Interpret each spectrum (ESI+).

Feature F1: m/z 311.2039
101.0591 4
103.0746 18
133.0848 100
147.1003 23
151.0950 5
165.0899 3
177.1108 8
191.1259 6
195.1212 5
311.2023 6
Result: Ion C14H31O7+, likely [M+H]+ of C14H30O7; structure open. Class: Organooxygen compounds. RT = 265 s.
Possible structures for C14H30O7 [M+H]+ (probability): COCCOCCOCCOCCOCCOCCOC: 0.24; OCCCOCCOCCOCCOCCOCCCO: 0.06; CC(O)COC(C)COCCOCCOCCOCCO (in silico): 0.03; CC(O)COCCOCCOCCOCCOCC(C)O (in silico): 0.03; other: 0.64
Annotated peaks: m/z 311.2023 precursor; m/z 195.1212 C8H19O5+; m/z 191.1259 C9H19O4+; m/z 177.1108 C8H17O4+; m/z 151.0950 C6H15O4+; m/z 147.1003 C7H15O3+; m/z 133.0848 C6H13O3+; m/z 103.0746 C5H11O2+; m/z 101.0591 C5H9O2+

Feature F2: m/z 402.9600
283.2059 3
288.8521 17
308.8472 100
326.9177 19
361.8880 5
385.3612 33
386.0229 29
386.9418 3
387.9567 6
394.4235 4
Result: Reads as inorganic or metal-containing ion. A better scan would help confirm this. RT = 314 s

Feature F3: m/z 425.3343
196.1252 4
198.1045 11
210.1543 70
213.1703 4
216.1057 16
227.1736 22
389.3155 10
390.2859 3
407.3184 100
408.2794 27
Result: Best ion formula, uncertain: C24H45N2O4+. RT = 534 s

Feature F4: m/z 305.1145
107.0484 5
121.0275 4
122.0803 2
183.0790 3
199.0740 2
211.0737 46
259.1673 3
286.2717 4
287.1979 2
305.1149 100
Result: Ion C20H17O3+, likely [M+H]+ of C20H16O3; structure open. RT = 564 s.
Possible structures for C20H16O3 [M+H]+ (probability): 4-[2,2-bis(4-hydroxyphenyl)ethenyl]phenol, Oc1ccc(C=C(c2ccc(O)cc2)c2ccc(O)cc2)cc1: 0.18; Cc1cc(C(=C2C=CC(=O)C=C2)c2ccc(O)cc2)ccc1O: 0.14; other: 0.68
Annotated peaks: m/z 305.1149 precursor; m/z 211.0737 C14H11O2+ (C6H6O lost); m/z 199.0740 C13H11O2+; m/z 183.0790 C13H11O+; m/z 121.0275 C7H5O2+; m/z 107.0484 C7H7O+

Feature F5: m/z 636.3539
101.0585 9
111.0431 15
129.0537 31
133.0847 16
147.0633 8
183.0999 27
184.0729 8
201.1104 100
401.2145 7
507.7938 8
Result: Ion C30H54NO13+, likely [M+NH4]+ of C30H50O13; structure open. RT = 529 s.
Possible structures for C30H50O13 [M+NH4]+ (probability): O=C(O)CCCCC(=O)OCCCCOC(=O)CCCCC(=O)OCCCCOC(=O)CCCCC(=O)OCCCCO (in silico): 0.19; other: 0.81
Annotated peaks: m/z 401.2145 C20H33O8+; m/z 201.1104 C10H17O4+; m/z 183.0999 C10H15O3+; m/z 147.0633 C6H11O4+; m/z 133.0847 C6H13O3+; m/z 129.0537 C6H9O3+; m/z 111.0431 C6H7O2+; m/z 101.0585 C5H9O2+

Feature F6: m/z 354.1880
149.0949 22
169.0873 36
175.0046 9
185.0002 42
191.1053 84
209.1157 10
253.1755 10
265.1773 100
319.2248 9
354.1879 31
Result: Best ion formula, uncertain: C18H28NO6+. This spectrum alone may not be enough to confirm it. RT = 562 s.
Annotated peaks: m/z 354.1879 precursor; m/z 265.1773 C16H25O3+ (C2H3NO3 lost); m/z 209.1157 C12H17O3+; m/z 191.1053 C12H15O2+; m/z 169.0873 C12H11N+•; m/z 149.0949 C10H13O+

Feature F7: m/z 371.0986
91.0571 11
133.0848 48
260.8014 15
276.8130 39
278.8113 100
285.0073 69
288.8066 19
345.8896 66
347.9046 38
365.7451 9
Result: Reads as siloxane background ion. A better scan would help confirm this. RT = 308 s

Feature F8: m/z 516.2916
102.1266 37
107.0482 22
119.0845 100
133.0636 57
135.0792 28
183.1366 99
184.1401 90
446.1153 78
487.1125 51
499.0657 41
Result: Fragments with one fitting formula: 135.0792 C9H11O+, 119.0845 C9H11+, 107.0482 C7H7O+, 102.1266 C6H16N+. Formula: undetermined. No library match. RT = 556 s

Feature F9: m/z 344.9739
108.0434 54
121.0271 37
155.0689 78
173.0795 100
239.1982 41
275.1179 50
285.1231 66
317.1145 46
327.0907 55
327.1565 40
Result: Fragments with one fitting formula: 108.0434 C6H6NO+. Formula: undetermined. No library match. RT = 539 s

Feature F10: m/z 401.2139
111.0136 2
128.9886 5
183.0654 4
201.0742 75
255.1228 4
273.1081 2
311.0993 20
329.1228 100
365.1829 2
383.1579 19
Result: The ion is C20H33O8+. A better scan would help confirm this. RT = 570 s

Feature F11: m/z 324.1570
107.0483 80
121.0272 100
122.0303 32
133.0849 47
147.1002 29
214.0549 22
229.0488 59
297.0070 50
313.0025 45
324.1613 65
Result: Best ion formula, uncertain: C20H22NO3+. A better scan would help confirm this. RT = 501 s

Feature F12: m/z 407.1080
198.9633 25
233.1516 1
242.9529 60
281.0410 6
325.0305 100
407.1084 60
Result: Ranked ion formulas (unconfirmed): C15H23N2O9S+ (score 0.09, explains 95%). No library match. RT = 494 s

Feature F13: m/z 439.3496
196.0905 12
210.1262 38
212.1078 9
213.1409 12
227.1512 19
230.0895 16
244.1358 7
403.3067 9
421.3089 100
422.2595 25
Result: The ion is C25H47N2O4+. A better scan would help confirm this. Some main peaks are unassigned, so the spectrum may be mixed. RT = 572 s

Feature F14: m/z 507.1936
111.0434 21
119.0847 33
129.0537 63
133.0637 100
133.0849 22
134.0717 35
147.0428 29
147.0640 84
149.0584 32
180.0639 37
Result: Fragments with one fitting formula: 133.0849 C6H13O3+, 129.0537 C6H9O3+, 119.0847 C9H11+, 111.0434 C6H7O2+. Possible markers: 133.0849 (polyethylene glycol unit). Ranked ion formulas (unconfirmed): C24H31N2O10+ (score 0.45, explains 93%). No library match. RT = 543 s

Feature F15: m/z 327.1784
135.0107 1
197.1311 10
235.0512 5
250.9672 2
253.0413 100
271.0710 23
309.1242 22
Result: Best ion formula, uncertain: C17H27O6+. A better scan would help confirm this. Some main peaks are unassigned, so the spectrum may be mixed. RT = 543 s

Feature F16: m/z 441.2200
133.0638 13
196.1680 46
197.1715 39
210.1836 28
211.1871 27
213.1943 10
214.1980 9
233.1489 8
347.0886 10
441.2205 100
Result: Best ion formula, uncertain: C24H34NaO6+. A better scan would help confirm this. Some main peaks are unassigned, so the spectrum may be mixed. RT = 576 s

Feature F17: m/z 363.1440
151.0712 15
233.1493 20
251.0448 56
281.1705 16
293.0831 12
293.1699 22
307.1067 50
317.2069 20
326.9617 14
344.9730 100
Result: Formula: undetermined. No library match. RT = 492 s

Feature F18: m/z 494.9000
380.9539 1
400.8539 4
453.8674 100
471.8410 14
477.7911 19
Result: Reads as inorganic or metal-containing ion. A better scan would help confirm this. RT = 316 s

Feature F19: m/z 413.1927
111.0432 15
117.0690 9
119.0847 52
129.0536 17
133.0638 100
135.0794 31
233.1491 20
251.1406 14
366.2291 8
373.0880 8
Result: Losses from the precursor: C6H10O5 to 251.1406. Ranked ion formulas (unconfirmed): C24H29O6+ (score 0.62, explains 76%). Assuming C24H29O6+: fragment formulas: 251.1406 C18H19O+, 135.0794 C9H11O+, 133.0638 C9H9O+, 129.0536 C6H9O3+, 119.0847 C9H11+, 117.0690 C9H9+, 111.0432 C6H7O2+. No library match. RT = 498 s

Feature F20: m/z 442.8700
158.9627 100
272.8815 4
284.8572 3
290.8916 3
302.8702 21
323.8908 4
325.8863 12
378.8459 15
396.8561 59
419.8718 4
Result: Reads as inorganic or metal-containing ion. RT = 354 s

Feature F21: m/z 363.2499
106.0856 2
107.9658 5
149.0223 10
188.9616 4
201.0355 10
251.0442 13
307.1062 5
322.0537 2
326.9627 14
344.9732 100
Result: Best ion formula, uncertain: C22H35O4+. Some main peaks are unassigned, so the spectrum may be mixed. RT = 256 s

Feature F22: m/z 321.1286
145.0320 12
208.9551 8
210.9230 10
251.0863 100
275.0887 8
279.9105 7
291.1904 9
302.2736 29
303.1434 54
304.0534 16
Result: Best ion formula, uncertain: C15H22NaO6+. RT = 308 s

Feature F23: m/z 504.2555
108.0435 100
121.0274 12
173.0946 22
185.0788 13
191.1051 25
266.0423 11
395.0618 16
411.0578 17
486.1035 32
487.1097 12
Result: Best ion formula, uncertain: C27H38NO8+. RT = 534 s.
Annotated peaks: m/z 266.0423 C15H8NO4+; m/z 191.1051 C12H15O2+; m/z 185.0788 C9H13O4+; m/z 173.0946 C12H13O+; m/z 121.0274 C7H5O2+; m/z 108.0435 C6H6NO+

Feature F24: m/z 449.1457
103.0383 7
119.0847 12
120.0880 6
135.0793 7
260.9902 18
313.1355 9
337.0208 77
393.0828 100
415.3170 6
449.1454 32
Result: Best ion formula, uncertain: C19H31O8P2+. A better scan would help confirm this. RT = 549 s.
Possible structures for C19H30O8P2 [M+H]+ (probability): CC(C)(C)c1ccc(OP2(=O)OCC3(COP(=O)(O)OC3)CO2)c(C(C)(C)C)c1: 0.32; other: 0.68
Annotated peaks: m/z 449.1454 precursor; m/z 393.0828 C15H23O8P2+ (C4H8 lost); m/z 337.0208 C11H15O8P2+; m/z 260.9902 C5H11O8P2+; m/z 135.0793 C9H11O+; m/z 119.0847 C9H11+; m/z 103.0383 C4H7O3+

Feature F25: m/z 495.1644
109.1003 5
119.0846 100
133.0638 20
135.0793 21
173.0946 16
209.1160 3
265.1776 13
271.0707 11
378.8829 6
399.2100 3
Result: Ranked ion formulas (unconfirmed): C18H32NaO14+ (score 0.61, explains 78%). Top candidate: [M+Na]+ of C18H32O14. Assuming C18H32NaO14+: fragment formulas: 265.1776 C16H25O3+, 173.0946 C12H13O+, 135.0793 C9H11O+, 133.0638 C9H9O+, 119.0846 C9H11+, 109.1003 C8H13+. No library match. RT = 499 s

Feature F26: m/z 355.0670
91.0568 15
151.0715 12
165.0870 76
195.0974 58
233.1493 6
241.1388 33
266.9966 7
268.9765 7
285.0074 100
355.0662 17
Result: Reads as siloxane background ion. RT = 356 s

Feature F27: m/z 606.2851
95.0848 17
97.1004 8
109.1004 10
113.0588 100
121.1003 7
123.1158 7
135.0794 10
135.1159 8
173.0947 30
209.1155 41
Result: Ion C31H44NO11+, likely [M+NH4]+ of C31H40O11; structure open. RT = 553 s.
Annotated peaks: m/z 209.1155 C12H17O3+; m/z 173.0947 C12H13O+; m/z 135.1159 C10H15+; m/z 135.0794 C9H11O+; m/z 123.1158 C9H15+; m/z 121.1003 C9H13+; m/z 113.0588 C6H9O2+; m/z 109.1004 C8H13+; m/z 97.1004 C7H13+; m/z 95.0848 C7H11+

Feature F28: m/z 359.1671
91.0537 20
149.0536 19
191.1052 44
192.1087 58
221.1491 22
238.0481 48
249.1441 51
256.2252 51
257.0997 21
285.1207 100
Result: Fragments with one fitting formula: 91.0537 C7H7+. Possible markers: 91.0537 (benzyl or tropylium). Formula: undetermined. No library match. RT = 578 s

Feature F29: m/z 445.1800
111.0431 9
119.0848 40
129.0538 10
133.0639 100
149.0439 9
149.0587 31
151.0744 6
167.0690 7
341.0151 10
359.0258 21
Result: Fragments with one fitting formula: 129.0538 C6H9O3+, 119.0848 C9H11+, 111.0431 C6H7O2+. Ranked ion formulas (unconfirmed): C22H30NaO8+ (score 0.16, explains 78%). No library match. RT = 528 s

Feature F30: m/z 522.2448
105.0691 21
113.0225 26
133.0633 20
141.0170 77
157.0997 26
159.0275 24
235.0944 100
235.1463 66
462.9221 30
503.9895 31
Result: Best ion formula, uncertain: C30H36NO7+. RT = 548 s.
Annotated peaks: m/z 235.1463 C18H19+; m/z 235.0944 C13H15O4+; m/z 159.0275 C6H7O5+; m/z 157.0997 C12H13+; m/z 141.0170 C6H5O4+; m/z 133.0633 C9H9O+; m/z 113.0225 C5H5O3+; m/z 105.0691 C8H9+

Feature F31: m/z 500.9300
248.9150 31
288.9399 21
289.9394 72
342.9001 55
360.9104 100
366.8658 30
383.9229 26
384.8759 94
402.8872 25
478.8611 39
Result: Reads as inorganic or metal-containing ion. RT = 320 s

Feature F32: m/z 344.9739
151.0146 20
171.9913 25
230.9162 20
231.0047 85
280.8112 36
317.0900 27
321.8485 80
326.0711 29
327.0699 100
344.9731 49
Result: Formula: undetermined. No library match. RT = 305 s

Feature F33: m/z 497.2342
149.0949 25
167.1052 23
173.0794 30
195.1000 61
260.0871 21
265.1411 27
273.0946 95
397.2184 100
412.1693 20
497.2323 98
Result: Ranked ion formulas (unconfirmed): C25H37O10+ (score 0.86, explains 100%). Assuming C25H37O10+: assigned ions: 397.2184 C21H33O7+, 273.0946 C12H17O7+, 265.1411 C15H21O4+, 195.1000 C11H15O3+, 173.0794 C8H13O4+, 167.1052 C10H15O2+, 149.0949 C10H13O+. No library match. RT = 526 s

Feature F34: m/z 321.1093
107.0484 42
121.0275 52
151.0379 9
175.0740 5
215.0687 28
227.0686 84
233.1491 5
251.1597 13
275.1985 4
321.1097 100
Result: Ion C20H17O4+, likely [M+H]+ of C20H16O4; structure open. RT = 561 s.
Annotated peaks: m/z 321.1097 precursor; m/z 227.0686 C14H11O3+ (C6H6O lost); m/z 215.0687 C13H11O3+; m/z 175.0740 C11H11O2+; m/z 151.0379 C8H7O3+; m/z 121.0275 C7H5O2+; m/z 107.0484 C7H7O+

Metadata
Organism or sample type: Homo sapiens
Instrument: LTQ Orbitrap Velos
Preparation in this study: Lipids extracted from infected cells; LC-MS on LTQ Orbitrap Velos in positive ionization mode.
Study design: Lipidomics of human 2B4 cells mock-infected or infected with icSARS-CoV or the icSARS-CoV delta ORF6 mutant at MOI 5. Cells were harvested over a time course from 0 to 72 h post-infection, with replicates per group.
Time: 72 h post-infection
Method: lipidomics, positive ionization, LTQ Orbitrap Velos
Dose: MOI 5
Strain: 2B4
Material: cells
Treatment: mock infection
Study: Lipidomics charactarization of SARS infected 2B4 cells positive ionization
Keywords: proteomics
Repository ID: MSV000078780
